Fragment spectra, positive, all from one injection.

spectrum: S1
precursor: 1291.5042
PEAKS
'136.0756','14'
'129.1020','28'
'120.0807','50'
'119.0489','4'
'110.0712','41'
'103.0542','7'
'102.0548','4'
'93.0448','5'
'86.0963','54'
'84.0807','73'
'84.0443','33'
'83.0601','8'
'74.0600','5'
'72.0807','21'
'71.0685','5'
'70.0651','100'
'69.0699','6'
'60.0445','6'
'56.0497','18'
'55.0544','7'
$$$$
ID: Fragments with one fitting formula: 136.0756 C8H10NO+, 129.1020 C6H13N2O+, 120.0807 C8H10N+, 110.0712 C5H8N3+, 103.0542 C8H7+, 86.0963 C5H12N+, 84.0807 C5H10N+, 84.0443 C4H6NO+, 83.0601 C4H7N2+, 72.0807 C4H10N+, 70.0651 C4H8N+, 69.0699 C5H9+, 60.0445 C2H6NO+, 56.0497 C3H6N+, 55.0544 C4H7+. Elutes at 300 s.

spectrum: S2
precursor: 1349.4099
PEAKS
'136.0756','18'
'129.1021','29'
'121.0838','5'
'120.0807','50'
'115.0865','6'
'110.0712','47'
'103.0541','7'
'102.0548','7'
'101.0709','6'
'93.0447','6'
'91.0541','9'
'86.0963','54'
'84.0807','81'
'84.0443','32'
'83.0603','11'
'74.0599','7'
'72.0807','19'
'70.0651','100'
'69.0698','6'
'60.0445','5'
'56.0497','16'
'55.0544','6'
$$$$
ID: Fragments with one fitting formula: 136.0756 C8H10NO+, 129.1021 C6H13N2O+, 120.0807 C8H10N+, 115.0865 C5H11N2O+, 110.0712 C5H8N3+, 103.0541 C8H7+, 102.0548 C4H8NO2+, 101.0709 C4H9N2O+, 93.0447 C5H5N2+, 91.0541 C7H7+, 86.0963 C5H12N+, 84.0807 C5H10N+, 84.0443 C4H6NO+, 83.0603 C4H7N2+, 74.0599 C3H8NO+, 72.0807 C4H10N+, 70.0651 C4H8N+, 69.0698 C5H9+, 56.0497 C3H6N+, 55.0544 C4H7+. Elutes at 300 s.

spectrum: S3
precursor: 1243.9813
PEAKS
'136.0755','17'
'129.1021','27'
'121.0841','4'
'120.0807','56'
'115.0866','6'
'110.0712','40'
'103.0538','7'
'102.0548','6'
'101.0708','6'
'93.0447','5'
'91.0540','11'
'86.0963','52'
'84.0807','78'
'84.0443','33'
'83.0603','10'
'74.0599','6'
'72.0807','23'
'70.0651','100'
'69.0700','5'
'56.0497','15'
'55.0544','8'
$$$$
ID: Fragments with one fitting formula: 136.0755 C8H10NO+, 129.1021 C6H13N2O+, 120.0807 C8H10N+, 115.0866 C5H11N2O+, 110.0712 C5H8N3+, 103.0538 C8H7+, 102.0548 C4H8NO2+, 101.0708 C4H9N2O+, 93.0447 C5H5N2+, 91.0540 C7H7+, 86.0963 C5H12N+, 84.0807 C5H10N+, 84.0443 C4H6NO+, 83.0603 C4H7N2+, 74.0599 C3H8NO+, 72.0807 C4H10N+, 70.0651 C4H8N+, 56.0497 C3H6N+, 55.0544 C4H7+. Elutes at 299 s.

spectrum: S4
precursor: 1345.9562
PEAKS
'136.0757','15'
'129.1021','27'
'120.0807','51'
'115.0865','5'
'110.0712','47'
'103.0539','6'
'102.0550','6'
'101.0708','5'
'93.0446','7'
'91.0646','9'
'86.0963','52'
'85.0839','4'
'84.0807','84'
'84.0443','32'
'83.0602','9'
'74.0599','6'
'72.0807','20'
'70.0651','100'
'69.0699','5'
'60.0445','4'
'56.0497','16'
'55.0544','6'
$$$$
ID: Fragments with one fitting formula: 136.0757 C8H10NO+, 129.1021 C6H13N2O+, 120.0807 C8H10N+, 110.0712 C5H8N3+, 103.0539 C8H7+, 102.0550 C4H8NO2+, 93.0446 C5H5N2+, 86.0963 C5H12N+, 84.0807 C5H10N+, 84.0443 C4H6NO+, 83.0602 C4H7N2+, 74.0599 C3H8NO+, 72.0807 C4H10N+, 70.0651 C4H8N+, 56.0497 C3H6N+, 55.0544 C4H7+. Elutes at 304 s.

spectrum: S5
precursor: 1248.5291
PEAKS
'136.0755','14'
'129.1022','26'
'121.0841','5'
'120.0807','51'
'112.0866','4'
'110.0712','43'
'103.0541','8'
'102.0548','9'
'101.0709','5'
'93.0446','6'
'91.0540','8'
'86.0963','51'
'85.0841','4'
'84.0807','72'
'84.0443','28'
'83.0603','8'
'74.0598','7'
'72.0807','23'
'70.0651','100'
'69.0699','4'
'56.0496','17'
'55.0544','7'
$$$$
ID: Fragments with one fitting formula: 136.0755 C8H10NO+, 129.1022 C6H13N2O+, 120.0807 C8H10N+, 110.0712 C5H8N3+, 103.0541 C8H7+, 102.0548 C4H8NO2+, 93.0446 C5H5N2+, 91.0540 C7H7+, 86.0963 C5H12N+, 84.0807 C5H10N+, 84.0443 C4H6NO+, 83.0603 C4H7N2+, 74.0598 C3H8NO+, 72.0807 C4H10N+, 70.0651 C4H8N+, 56.0496 C3H6N+, 55.0544 C4H7+. Elutes at 296 s.

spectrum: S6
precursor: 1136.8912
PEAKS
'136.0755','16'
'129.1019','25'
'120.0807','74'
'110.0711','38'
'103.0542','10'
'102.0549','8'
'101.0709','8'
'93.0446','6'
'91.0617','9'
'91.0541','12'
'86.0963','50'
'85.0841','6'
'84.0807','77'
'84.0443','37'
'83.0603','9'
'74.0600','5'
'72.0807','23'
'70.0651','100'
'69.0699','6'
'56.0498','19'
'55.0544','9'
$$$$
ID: Fragments with one fitting formula: 136.0755 C8H10NO+, 129.1019 C6H13N2O+, 120.0807 C8H10N+, 110.0711 C5H8N3+, 103.0542 C8H7+, 102.0549 C4H8NO2+, 101.0709 C4H9N2O+, 93.0446 C5H5N2+, 91.0541 C7H7+, 86.0963 C5H12N+, 84.0807 C5H10N+, 84.0443 C4H6NO+, 83.0603 C4H7N2+, 74.0600 C3H8NO+, 72.0807 C4H10N+, 70.0651 C4H8N+, 69.0699 C5H9+, 56.0498 C3H6N+, 55.0544 C4H7+. Elutes at 304 s.

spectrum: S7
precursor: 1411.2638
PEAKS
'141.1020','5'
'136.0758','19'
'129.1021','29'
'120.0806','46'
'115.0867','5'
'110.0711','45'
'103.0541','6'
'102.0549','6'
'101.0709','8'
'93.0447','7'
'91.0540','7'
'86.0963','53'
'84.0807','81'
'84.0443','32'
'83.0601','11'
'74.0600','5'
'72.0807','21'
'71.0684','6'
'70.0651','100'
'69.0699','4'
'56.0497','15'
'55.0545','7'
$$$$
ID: Fragments with one fitting formula: 136.0758 C8H10NO+, 129.1021 C6H13N2O+, 120.0806 C8H10N+, 110.0711 C5H8N3+, 103.0541 C8H7+, 102.0549 C4H8NO2+, 101.0709 C4H9N2O+, 93.0447 C5H5N2+, 91.0540 C7H7+, 86.0963 C5H12N+, 84.0807 C5H10N+, 84.0443 C4H6NO+, 83.0601 C4H7N2+, 74.0600 C3H8NO+, 72.0807 C4H10N+, 70.0651 C4H8N+, 56.0497 C3H6N+, 55.0545 C4H7+. Elutes at 299 s.

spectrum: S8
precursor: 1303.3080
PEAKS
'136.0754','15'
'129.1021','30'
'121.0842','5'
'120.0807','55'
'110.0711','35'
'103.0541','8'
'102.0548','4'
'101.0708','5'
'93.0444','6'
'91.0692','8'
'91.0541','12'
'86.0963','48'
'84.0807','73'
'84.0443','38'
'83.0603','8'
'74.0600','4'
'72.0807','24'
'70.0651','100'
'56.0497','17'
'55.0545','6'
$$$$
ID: Fragments with one fitting formula: 136.0754 C8H10NO+, 129.1021 C6H13N2O+, 120.0807 C8H10N+, 110.0711 C5H8N3+, 103.0541 C8H7+, 101.0708 C4H9N2O+, 93.0444 C5H5N2+, 91.0541 C7H7+, 86.0963 C5H12N+, 84.0807 C5H10N+, 84.0443 C4H6NO+, 83.0603 C4H7N2+, 72.0807 C4H10N+, 70.0651 C4H8N+, 56.0497 C3H6N+, 55.0545 C4H7+. Elutes at 300 s.

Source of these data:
Species: Mus musculus
MS platform: Q Exactive
Run details: extract: 70% methanol; material: blood serum; genotype: Baat knockout
Data set: BAAT knockout mouse metabolome
Keywords: Mouse, bile acid, BAAT
